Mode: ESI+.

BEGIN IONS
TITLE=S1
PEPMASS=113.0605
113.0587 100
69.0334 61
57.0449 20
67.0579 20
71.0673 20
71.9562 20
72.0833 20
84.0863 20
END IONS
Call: Tentative composition C6H9O2+. Elutes at 7 s.

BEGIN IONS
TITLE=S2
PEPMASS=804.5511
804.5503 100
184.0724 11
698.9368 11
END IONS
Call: Ion C46H79NO8P+, likely [M+H]+ of C46H78NO8P; structure open. A better scan would help confirm this. Confidence 0.76. Elutes at 336 s.
Assigned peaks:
  804.5503 = C46H79NO8P+ (precursor)
  184.0724 = C5H15NO4P+

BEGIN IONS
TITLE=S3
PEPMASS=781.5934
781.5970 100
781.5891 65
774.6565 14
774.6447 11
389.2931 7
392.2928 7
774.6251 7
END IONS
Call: Tentative composition C45H83NO7P+. What was isolated is the M+1 isotope of that ion. Elutes at 821 s.

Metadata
Species: Homo sapiens
Preparation in this study: Plasma lipid extraction; UPLC (ACQUITY H-Class) coupled to TripleTOF 5600 mass spectrometer.
Material: plasma
Clinical group: cervical cancer
Title: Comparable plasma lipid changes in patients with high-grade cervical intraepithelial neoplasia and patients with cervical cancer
